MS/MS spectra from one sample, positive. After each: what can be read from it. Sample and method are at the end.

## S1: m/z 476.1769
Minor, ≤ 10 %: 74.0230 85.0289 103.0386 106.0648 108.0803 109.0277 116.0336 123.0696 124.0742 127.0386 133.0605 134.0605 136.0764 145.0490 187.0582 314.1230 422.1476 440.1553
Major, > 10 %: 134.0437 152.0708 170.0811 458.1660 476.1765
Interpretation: Losses from the precursor: H2O to 458.1660, C12H20O10 to 152.0708. [M+H]+ of C20H29NO12; a weak lead is Cc1ncc(COC2OC(COC(=O)CC(C)(O)CC(=O)O)C(O)C(O)C2O)c(CO)c1O or something close to it. Estimated probability 0.50. tR 34 s.
Ranked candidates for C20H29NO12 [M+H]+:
Cc1ncc(COC2OC(COC(=O)CC(C)(O)CC(=O)O)C(O)C(O)C2O)c(CO)c1O (0.23)
none of these (0.77)

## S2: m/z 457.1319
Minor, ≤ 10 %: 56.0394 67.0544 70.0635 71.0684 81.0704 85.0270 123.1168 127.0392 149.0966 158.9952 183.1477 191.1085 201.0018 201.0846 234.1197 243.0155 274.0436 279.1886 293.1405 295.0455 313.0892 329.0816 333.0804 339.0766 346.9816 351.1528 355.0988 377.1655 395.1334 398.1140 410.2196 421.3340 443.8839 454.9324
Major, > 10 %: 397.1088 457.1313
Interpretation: Losses from the precursor: C2H4O2 to 397.1088, HPO3 to 377.1655. By mass alone: 149.0966 C10H13O+, 127.0392 C6H7O3+, 123.1168 C9H15+, 81.0704 C6H9+, 67.0544 C5H7+. Formula: undetermined. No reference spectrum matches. tR 81 s.

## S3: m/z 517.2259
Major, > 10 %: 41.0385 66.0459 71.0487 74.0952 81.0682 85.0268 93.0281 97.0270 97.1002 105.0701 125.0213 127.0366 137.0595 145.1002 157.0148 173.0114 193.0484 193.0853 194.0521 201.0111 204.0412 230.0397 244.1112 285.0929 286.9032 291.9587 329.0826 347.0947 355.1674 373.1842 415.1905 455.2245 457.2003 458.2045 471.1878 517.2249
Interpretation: By mass alone: 145.1002 C11H13+, 105.0701 C8H9+, 97.1002 C7H13+, 74.0952 C4H12N+, 41.0385 C3H5+. Formula: undetermined. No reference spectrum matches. tR 84 s.

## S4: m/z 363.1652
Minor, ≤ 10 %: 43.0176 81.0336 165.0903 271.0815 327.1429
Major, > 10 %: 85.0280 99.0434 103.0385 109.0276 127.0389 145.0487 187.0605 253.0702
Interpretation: Best ion formula, uncertain: C16H27O9+. Estimated probability 0.89. tR 84 s.

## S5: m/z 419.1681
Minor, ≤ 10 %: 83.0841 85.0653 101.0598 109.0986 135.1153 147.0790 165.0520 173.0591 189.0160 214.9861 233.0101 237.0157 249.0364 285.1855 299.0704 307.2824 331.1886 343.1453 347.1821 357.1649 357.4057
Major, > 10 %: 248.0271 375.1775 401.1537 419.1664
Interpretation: Losses from the precursor: CO2 to 375.1775. Best ion formula, uncertain: C20H28NaO8+. Estimated probability 0.61. tR 92 s.

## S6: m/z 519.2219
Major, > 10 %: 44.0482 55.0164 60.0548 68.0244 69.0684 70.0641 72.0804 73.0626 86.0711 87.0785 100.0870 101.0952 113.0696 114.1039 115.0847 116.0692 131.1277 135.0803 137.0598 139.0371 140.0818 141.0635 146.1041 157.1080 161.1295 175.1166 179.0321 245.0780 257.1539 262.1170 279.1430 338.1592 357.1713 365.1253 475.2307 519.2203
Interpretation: Losses from the precursor: CO2 to 475.2307. By mass alone: 131.1277 C5H15N4+, 116.0692 C5H10NO2+, 72.0804 C4H10N+, 70.0641 C4H8N+, 44.0482 C2H6N+. Commonly read as 70.0641 (proline immonium), though other structures fit. Formula: undetermined. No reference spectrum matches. tR 93 s.

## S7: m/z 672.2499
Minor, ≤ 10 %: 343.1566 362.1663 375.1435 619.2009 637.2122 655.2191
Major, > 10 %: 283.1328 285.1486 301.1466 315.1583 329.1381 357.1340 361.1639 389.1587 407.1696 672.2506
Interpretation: Best ion formula, uncertain: C30H42NO16+. Estimated probability 0.83. tR 97 s.

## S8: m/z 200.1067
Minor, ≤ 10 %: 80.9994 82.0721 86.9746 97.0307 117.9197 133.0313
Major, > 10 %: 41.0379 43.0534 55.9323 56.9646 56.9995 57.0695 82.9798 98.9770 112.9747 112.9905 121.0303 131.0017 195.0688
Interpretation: Best ion formula, uncertain: C13H14NO+. Some main peaks are unassigned, so the spectrum may be mixed. tR 125 s.

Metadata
Organism: Thapsia garganica
Preparation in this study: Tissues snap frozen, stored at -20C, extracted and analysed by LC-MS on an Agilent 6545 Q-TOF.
Dataset: Thapsia Chemical Defense
MassIVE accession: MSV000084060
